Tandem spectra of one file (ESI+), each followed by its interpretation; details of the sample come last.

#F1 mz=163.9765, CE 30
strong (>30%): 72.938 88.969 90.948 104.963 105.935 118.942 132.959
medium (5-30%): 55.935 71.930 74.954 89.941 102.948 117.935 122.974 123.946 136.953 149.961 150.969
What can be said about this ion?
Reads as inorganic or metal-containing ion. (p = 0.80). Retention 29.3 min.

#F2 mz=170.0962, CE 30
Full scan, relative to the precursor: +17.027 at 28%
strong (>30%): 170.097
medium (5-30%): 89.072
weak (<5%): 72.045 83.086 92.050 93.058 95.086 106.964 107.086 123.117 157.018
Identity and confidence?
Ion formula C12H12N+; adduct and structure open. Retention 29.3 min.

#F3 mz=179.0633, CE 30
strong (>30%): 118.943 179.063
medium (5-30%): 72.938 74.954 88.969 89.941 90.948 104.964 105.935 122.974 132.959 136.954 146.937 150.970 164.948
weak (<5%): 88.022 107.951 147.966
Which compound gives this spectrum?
Reads as inorganic or metal-containing ion. (p = 0.80). Retention 29.3 min.

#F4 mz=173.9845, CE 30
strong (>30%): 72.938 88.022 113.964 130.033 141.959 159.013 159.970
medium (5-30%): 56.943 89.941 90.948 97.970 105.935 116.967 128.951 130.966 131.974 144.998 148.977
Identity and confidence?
Reads as inorganic or metal-containing ion. (p = 0.80). Retention 29.3 min.

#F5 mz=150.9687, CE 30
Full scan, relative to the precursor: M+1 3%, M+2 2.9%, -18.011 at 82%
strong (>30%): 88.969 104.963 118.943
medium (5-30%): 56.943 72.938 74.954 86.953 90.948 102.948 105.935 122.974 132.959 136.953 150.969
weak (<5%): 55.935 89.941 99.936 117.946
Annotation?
Reads as inorganic or metal-containing ion. (p = 0.80). Retention 29.4 min.

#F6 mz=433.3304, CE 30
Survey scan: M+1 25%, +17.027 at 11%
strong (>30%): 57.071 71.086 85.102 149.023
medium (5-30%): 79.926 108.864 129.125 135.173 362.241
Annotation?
Best ion formula, uncertain: C27H45O4+. The call may need more than this one scan. (p = 0.82). Retention 29.4 min.
Peaks:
57.071 C4H9+
71.086 C5H11+
85.102 C6H13+
149.023 C8H5O3+

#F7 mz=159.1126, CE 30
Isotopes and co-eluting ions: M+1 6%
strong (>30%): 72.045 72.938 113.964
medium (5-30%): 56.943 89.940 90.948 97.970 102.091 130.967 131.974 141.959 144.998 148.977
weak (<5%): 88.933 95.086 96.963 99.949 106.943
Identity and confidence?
Ion C7H15N2O2+, likely [M+H]+ of C7H14N2O2; structure open. Some main peaks are unassigned, so the spectrum may be mixed. Retention 29.4 min.

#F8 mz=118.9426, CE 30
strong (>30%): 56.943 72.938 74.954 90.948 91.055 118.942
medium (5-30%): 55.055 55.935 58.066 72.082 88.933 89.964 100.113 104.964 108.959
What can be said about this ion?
Likely iron adduct ion: FeCH3O3+. (p = 0.97). Retention 29.4 min.

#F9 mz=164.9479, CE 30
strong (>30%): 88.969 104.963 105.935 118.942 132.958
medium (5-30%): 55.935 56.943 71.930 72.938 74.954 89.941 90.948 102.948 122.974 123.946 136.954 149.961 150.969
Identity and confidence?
Likely iron adduct ion: FeC2H5O5+. (p = 0.97). Retention 29.4 min.

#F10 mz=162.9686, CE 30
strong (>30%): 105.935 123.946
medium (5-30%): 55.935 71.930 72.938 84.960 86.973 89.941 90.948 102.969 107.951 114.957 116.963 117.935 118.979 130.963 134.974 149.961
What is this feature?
Reads as inorganic or metal-containing ion. (p = 0.80). Retention 29.4 min.

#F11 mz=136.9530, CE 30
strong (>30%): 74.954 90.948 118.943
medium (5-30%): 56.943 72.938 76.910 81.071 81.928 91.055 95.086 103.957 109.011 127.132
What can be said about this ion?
Reads as inorganic or metal-containing ion. (p = 0.80). Retention 29.4 min.

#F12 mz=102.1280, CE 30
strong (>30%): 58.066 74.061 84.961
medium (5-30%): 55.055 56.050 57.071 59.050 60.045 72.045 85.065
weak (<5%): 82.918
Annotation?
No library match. No formula scored well. Precursor loses C2H7N to 57.071. Retention 29.4 min.

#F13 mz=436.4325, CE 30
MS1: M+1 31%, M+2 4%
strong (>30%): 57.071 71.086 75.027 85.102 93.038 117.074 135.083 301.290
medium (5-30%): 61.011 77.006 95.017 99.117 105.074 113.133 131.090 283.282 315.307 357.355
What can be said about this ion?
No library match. No formula scored well. Small ions: 113.133 C8H17+, 99.117 C7H15+, 85.102 C6H13+, 71.086 C5H11+. Retention 29.4 min.

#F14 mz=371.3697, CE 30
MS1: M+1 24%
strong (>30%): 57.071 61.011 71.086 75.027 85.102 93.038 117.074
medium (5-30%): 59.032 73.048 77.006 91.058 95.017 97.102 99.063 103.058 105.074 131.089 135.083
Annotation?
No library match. No formula scored well. Small ions: 97.102 C7H13+, 85.102 C6H13+, 71.086 C5H11+. Retention 29.4 min.

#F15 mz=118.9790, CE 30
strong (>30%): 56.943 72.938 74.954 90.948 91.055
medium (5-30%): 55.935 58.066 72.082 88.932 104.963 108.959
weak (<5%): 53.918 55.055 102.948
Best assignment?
Reads as inorganic or metal-containing ion. (p = 0.80). Retention 29.4 min.

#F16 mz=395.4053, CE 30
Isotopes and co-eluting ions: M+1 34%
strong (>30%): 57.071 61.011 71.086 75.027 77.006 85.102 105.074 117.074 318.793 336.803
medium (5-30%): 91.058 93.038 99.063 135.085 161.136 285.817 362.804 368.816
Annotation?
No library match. No formula scored well. Small ions: 85.102 C6H13+, 71.086 C5H11+. Retention 29.4 min.

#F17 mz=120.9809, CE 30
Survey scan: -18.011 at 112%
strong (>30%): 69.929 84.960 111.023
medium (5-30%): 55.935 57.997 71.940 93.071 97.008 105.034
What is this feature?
Reads as inorganic or metal-containing ion. (p = 0.80). Retention 29.4 min.

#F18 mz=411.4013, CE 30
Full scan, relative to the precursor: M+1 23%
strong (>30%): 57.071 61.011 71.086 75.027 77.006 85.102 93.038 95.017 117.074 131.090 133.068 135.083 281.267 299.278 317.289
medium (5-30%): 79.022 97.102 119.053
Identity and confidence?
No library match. No formula scored well. Small ions: 97.102 C7H13+, 85.102 C6H13+. Retention 29.4 min.

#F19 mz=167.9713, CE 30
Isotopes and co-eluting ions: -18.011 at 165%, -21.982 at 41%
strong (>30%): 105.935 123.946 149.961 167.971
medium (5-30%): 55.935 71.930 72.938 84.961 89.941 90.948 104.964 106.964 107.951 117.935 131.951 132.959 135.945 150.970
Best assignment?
Reads as inorganic or metal-containing ion. (p = 0.80). Retention 29.4 min.

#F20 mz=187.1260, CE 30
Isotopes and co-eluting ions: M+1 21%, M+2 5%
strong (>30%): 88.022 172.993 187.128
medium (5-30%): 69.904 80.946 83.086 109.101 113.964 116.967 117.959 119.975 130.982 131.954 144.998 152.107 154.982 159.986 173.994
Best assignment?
Ion C9H19N2S+, likely [M+H]+ of C9H18N2S; structure open. Retention 29.5 min.

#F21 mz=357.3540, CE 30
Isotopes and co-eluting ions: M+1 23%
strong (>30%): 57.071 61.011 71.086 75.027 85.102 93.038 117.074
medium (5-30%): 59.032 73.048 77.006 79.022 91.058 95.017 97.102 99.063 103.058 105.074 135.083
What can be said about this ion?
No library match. No formula scored well. Small ions: 97.102 C7H13+, 85.102 C6H13+, 71.086 C5H11+. Retention 29.5 min.

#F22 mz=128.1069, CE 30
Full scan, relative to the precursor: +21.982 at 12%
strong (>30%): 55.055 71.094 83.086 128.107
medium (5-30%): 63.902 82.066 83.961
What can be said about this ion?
Ion C7H14NO+, likely [M+H]+ of C7H13NO; structure open. (p = 0.79). Retention 29.5 min.
Possible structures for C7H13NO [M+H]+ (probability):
N-Cyclohexylformamide, O=CNC1CCCCC1 0.47
2-hydroxy-4-methylhexanenitrile, CCC(C)CC(O)C#N 0.03
none of these 0.50
Peaks:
55.055 C4H7+ (loss of C3H7NO)
82.066 C5H8N+ (loss of C2H6O)
83.086 C6H11+ (loss of CH3NO)
128.107 precursor

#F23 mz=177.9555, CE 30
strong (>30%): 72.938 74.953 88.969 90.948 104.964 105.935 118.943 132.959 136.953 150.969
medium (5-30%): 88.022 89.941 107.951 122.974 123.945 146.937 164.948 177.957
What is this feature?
Reads as inorganic or metal-containing ion. (p = 0.80). Retention 29.5 min.

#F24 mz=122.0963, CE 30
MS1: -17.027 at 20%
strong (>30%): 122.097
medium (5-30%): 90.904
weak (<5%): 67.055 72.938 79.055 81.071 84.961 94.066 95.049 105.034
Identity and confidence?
Ion formula C8H12N+; adduct and structure open. Retention 29.5 min.

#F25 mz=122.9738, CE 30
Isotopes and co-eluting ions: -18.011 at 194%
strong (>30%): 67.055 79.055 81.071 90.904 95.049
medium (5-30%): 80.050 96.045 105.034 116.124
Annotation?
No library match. No formula scored well. Retention 29.6 min.

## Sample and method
Sample origin: Homo sapiens
Acquired on: Agilent 6545 QTOF
Extract: 80% methanol
Strain: MDA-MB-231
Material: breast cancer cells
Genotype: control (empty vector)
Sample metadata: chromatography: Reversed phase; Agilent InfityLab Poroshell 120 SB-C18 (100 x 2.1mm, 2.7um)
Study: Transcriptional regulation of amino acid metabolism by KDM2B
Accession: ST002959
